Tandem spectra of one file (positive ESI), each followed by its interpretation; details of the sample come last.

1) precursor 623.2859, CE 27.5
strong (>30%): 623.2855 [precursor]
medium (5-30%): 405.2080 417.1637 [C33H21+] 431.1844 432.1931 [C25H26N3O4+] 433.2011 [C27H29O5+] 476.2170 [C27H30N3O5+] 519.2383 [C32H31N4O3+] 563.2641 [C34H35N4O4+ (loss of C2H4O2)] 579.2550
weak (<5%): 92.0920 389.1753 391.1918 403.1915 418.1784 419.1877 [C27H23N4O+] 445.2031 461.1959 [C28H29O6+] 463.2114 [C28H31O6+] 475.2106 477.2267 [C29H33O6+] 489.2281
Assignment: Ion formula probably C36H39N4O6+.

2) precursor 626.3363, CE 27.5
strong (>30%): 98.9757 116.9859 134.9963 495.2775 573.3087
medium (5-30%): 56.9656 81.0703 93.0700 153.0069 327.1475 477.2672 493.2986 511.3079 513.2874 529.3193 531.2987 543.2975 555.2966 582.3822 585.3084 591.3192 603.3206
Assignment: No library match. No confident formula. Low-mass fragments fit 93.0700 C7H9+, 81.0703 C6H9+.

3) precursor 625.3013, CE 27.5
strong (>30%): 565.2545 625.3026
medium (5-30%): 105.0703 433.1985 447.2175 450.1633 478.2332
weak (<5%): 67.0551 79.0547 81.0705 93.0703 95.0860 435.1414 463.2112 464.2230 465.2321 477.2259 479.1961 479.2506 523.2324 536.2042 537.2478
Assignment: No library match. No confident formula. Low-mass fragments fit 105.0703 C8H9+, 95.0860 C7H11+, 93.0703 C7H9+, 81.0705 C6H9+, 79.0547 C6H7+.

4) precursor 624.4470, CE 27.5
strong (>30%): 81.0704 [C6H9+] 95.0858 [C7H11+] 109.1014 [C8H13+] 123.1168 [C9H15+] 137.1324 [C10H17+] 215.1792 [C16H23+] 261.1846 [C17H25O2+] 439.3565 457.3665 [C30H49O3+]
medium (5-30%): 55.0550 [C4H7+] 67.0549 [C5H7+] 69.0705 [C5H9+] 73.0290 [C3H5O2+] 93.0702 [C7H9+] 105.0703 [C8H9+] 107.0858 [C8H11+] 119.0855 [C9H11+] 121.1013 [C9H13+] 179.1792 [C13H23+] 213.1636 [C16H21+] 259.1676 393.3507
Assignment: Ion formula probably C35H62NO8+.

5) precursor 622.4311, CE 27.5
strong (>30%): 81.0704 [C6H9+] 93.0703 [C7H9+] 95.0857 [C7H11+] 105.0701 [C8H9+] 107.0859 [C8H11+] 109.1015 [C8H13+] 119.0855 [C9H11+] 121.1011 [C9H13+] 133.1011 [C10H13+] 189.1632 [C14H21+] 201.1637 [C15H21+] 203.1790 [C15H23+] 437.3402 455.3513 [C30H47O3+]
medium (5-30%): 111.0807 [C7H11O+] 145.1008 [C11H13+] 147.1165 [C11H15+] 149.1324 [C11H17+] 159.1165 [C12H15+] 161.1320 [C12H17+] 175.1480 [C13H19+] 409.3446
Assignment: Ion formula C35H60NO8+; adduct and structure open. Likely class: Prenol lipids.

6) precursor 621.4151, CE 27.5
strong (>30%): 81.0704 [C6H9+] 93.0700 [C7H9+] 95.0858 [C7H11+] 105.0702 [C8H9+] 107.0496 [C7H7O+] 107.0857 [C8H11+] 109.1015 [C8H13+] 119.0854 [C9H11+] 121.1011 [C9H13+] 133.1010 [C10H13+] 135.1161 [C10H15+] 145.1013 [C11H13+] 147.1165 [C11H15+] 159.1170 [C12H15+] 163.1478 [C12H19+] 189.1637 [C14H21+] 201.1634 [C15H21+] 203.1793 [C15H23+] 437.3397 455.3494
medium (5-30%): 123.1169 [C9H15+] 409.3449
Assignment: Likely formula C39H56O6 ([M+H]+, ion C39H57O6+).

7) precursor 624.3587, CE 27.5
strong (>30%): 53.0394 [C4H5+] 57.0343 [C3H5O+] 81.0340 [C5H5O+] 97.0287 [C5H5O2+] 109.0286 [C6H5O2+] 117.0547 [C5H9O3+] 127.0390 [C6H7O3+] 159.0650 [C7H11O4+] 343.2473 [C19H35O5+]
medium (5-30%): 61.0292 [C2H5O2+] 67.0185 [C4H3O+] 69.0342 [C4H5O+] 71.0498 [C4H7O+] 85.0289 [C4H5O2+] 92.0898 99.0444 [C5H7O2+] 169.0494 [C8H9O4+] 187.0596 [C8H11O5+] 247.0809 [C10H15O7+] 325.2361
weak (<5%): 81.0703 [C6H9+] 229.0710 [C10H13O6+]
Assignment: Ion formula probably C29H54NO13+.

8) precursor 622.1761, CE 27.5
strong (>30%): 105.0337 [C7H5O+]
medium (5-30%): 69.0342 [C4H5O+] 81.0340 [C5H5O+] 85.0289 [C4H5O2+] 95.0495 [C6H7O+] 97.0287 [C5H5O2+] 109.0286 [C6H5O2+] 123.0441 [C7H7O2+] 127.0390 [C6H7O3+] 249.0752 [C13H13O5+] 267.0859 [C13H15O6+]
weak (<5%): 53.0394 [C4H5+] 79.0548 [C6H7+] 81.0703 91.0545 93.0702 95.0858 99.0442 105.0701 107.0857 145.0494 147.0438 [C9H7O2+]
Assignment: Ion formula probably C28H32NO15+.

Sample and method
Source given for the study: Prunus persica
Mass spectrometer: Q Exactive
Title: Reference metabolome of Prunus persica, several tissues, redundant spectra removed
